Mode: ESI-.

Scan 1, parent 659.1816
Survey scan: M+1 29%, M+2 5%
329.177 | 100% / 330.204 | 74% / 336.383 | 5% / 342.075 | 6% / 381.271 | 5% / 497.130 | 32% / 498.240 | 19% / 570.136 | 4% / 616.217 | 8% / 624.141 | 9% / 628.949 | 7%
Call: Tentative composition C28H35O18-. Eluted at 30.6 min. CE 35.
Peak assignments: 329.177 C20H25O4-; 497.130 C22H25O13-

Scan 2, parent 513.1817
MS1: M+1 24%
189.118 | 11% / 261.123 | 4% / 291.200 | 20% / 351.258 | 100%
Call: No confident match or formula. Eluted at 30.8 min. CE 35.

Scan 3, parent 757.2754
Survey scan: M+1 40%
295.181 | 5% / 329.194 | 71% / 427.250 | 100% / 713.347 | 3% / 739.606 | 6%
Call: Candidate ion formulas, none certain: C44H41N2O10- (69% of fragment height). Eluted at 31.0 min. CE 35.

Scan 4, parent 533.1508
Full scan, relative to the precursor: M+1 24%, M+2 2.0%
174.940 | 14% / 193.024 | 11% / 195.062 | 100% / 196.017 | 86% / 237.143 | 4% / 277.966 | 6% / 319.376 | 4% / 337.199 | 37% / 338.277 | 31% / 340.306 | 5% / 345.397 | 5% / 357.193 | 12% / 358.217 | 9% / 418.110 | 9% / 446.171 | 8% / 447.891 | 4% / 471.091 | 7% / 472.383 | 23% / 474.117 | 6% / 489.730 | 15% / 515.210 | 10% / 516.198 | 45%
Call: Tentative composition C22H29O15-. Much of the strong signal is not assigned to this ion. Eluted at 31.3 min. CE 35.

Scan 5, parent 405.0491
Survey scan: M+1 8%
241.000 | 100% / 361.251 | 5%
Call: Likely formula C15H18O11S ([M-H]-, ion C15H17O11S-). Eluted at 31.7 min. CE 35.
Ranked candidates for C15H18O11S [M-H]-: 1-O-p-Coumaroyl-(b-glucose 6-O-sulfate), O=C(C=Cc1ccc(O)cc1)OC1OC(COS(=O)(=O)O)C(O)C(O)C1O: 18%; O=C(C=Cc1ccc(O)cc1)OC1OC(CO)C(O)C(O)C1OS(=O)(=O)O: 8%; none of these: 74%
Peak assignments: 241.000 C9H5O8-

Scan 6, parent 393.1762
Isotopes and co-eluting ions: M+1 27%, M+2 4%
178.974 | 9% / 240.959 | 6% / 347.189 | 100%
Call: Tentative composition C17H29O10-. Another ion of the same compound would help confirm this. Much of the strong signal is not assigned to this ion. Eluted at 31.7 min. CE 35.

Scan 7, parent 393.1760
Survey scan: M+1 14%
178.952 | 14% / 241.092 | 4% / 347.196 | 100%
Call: Tentative composition C17H29O10-. Another ion of the same compound would help confirm this. Much of the strong signal is not assigned to this ion. Eluted at 31.7 min. CE 35.

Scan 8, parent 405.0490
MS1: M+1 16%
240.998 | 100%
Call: Tentative composition C15H17O11S-. A better scan would help confirm this. Eluted at 31.8 min. CE 35.

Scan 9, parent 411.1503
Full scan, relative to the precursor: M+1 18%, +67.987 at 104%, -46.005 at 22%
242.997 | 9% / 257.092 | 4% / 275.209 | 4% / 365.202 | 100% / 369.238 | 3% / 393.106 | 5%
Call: Tentative composition C16H27O12-. A better scan would help confirm this. Much of the strong signal is not assigned to this ion. Eluted at 31.9 min. CE 35.

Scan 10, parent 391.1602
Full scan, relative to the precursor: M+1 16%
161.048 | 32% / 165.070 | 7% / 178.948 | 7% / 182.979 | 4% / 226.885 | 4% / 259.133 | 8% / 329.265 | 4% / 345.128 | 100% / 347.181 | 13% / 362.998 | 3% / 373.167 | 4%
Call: Candidate ion formulas, none certain: C13H33N2O5P2S- (56% of fragment height). Eluted at 31.9 min. CE 35.

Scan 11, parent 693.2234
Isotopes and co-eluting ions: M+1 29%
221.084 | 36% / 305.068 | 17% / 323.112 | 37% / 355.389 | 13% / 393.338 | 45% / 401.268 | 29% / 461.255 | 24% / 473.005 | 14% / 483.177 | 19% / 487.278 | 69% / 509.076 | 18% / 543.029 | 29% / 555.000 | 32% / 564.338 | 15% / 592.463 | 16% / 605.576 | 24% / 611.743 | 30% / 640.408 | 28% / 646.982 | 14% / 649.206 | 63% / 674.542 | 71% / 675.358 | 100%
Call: Tentative composition C29H41O19-. Much of the strong signal is not assigned to this ion. Eluted at 31.9 min. CE 35.

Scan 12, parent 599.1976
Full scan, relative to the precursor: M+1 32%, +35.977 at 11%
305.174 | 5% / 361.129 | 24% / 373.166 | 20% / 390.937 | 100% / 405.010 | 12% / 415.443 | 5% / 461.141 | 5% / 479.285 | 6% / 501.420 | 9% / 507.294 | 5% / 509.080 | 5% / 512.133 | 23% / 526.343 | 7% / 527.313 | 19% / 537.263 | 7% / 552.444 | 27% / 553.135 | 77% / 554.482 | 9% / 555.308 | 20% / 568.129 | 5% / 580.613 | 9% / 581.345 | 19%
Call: Tentative composition C27H35O15-. Much of the strong signal is not assigned to this ion. Eluted at 32.4 min. CE 35.

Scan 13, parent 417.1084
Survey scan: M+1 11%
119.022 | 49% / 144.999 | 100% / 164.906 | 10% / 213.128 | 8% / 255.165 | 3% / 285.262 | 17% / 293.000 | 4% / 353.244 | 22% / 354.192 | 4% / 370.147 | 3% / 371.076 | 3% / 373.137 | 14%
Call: Candidate ion formulas, none certain: C15H21N4O8S- (50% of fragment height). Eluted at 32.4 min. CE 35.

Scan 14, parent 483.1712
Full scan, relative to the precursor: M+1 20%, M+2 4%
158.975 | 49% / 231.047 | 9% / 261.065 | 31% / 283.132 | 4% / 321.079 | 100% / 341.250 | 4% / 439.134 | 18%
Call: Candidate ion formulas, none certain: C22H32N2O6PS- (83% of fragment height). Eluted at 32.7 min. CE 35.

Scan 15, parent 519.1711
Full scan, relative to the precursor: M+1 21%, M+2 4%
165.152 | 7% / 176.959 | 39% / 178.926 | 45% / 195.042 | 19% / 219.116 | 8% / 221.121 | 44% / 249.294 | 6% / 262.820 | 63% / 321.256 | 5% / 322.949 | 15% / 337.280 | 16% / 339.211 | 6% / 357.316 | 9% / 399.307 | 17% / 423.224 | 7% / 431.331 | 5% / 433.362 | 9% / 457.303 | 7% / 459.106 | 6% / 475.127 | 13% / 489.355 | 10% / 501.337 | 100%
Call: Tentative composition C22H31O14-. Much of the strong signal is not assigned to this ion. Eluted at 32.7 min. CE 35.

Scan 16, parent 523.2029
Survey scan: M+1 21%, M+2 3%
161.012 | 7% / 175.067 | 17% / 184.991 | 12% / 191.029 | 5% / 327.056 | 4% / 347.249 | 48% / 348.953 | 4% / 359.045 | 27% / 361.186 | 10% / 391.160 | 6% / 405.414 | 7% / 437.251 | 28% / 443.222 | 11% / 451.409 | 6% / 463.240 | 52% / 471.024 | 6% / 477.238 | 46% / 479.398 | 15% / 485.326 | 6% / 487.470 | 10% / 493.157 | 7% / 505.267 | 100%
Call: Tentative composition C22H35O14-. A better scan would help confirm this. Much of the strong signal is not assigned to this ion. Eluted at 32.9 min. CE 35.

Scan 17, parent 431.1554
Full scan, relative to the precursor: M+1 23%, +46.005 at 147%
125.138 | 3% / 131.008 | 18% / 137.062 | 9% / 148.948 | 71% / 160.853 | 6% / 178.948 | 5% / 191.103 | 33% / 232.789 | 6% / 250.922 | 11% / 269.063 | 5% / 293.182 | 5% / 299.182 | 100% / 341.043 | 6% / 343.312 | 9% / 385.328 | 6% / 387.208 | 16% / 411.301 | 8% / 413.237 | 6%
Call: Tentative composition C19H27O11-. Another ion of the same compound would help confirm this. Much of the strong signal is not assigned to this ion. Eluted at 33.0 min. CE 35.

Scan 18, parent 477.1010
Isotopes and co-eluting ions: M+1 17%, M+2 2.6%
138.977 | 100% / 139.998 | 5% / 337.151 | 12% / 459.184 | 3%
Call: Candidate ion formulas, none certain: C18H25N2O9S2- (84% of fragment height). Eluted at 33.0 min. CE 35.

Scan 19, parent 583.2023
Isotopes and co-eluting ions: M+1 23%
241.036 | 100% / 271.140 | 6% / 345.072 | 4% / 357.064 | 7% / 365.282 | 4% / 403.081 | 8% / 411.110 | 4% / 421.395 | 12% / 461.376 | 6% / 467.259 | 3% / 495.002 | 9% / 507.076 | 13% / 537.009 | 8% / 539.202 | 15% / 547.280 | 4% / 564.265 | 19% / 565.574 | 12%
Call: Tentative composition C27H35O14-. Eluted at 33.1 min. CE 35.
Peak assignments: 241.036 C10H9O7-; 271.140 C10H23O8-

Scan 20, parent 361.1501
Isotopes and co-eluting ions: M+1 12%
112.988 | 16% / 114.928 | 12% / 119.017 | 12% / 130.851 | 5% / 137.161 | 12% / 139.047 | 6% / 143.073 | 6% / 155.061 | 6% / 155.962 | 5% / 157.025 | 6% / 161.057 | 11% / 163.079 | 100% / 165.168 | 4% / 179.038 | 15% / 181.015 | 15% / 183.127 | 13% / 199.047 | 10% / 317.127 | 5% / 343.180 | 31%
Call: Tentative composition C16H25O9-. Much of the strong signal is not assigned to this ion. Eluted at 33.3 min. CE 35.

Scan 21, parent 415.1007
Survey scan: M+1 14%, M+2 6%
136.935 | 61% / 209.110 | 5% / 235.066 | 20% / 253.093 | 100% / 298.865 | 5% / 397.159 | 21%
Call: Candidate ion formulas, none certain: C20H20ClN4O2S- (73% of fragment height). Eluted at 33.6 min. CE 35.

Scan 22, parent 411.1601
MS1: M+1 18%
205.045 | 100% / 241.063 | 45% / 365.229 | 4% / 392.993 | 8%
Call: Candidate ion formulas, none certain: C19H27N2O6S- (58% of fragment height). Eluted at 33.7 min. CE 35.

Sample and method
Listed for the study as a whole: Petroselinum crispum, blank sample
Mass spectrometer: LTQ-FT (Thermo Fisher Scientific)
Sample: organism: Petroselinum crispum; cultivar: Paramount; treatment: cultivation shelf grown, 15N labeled
Project: LC-MS analysis of parsley
Repository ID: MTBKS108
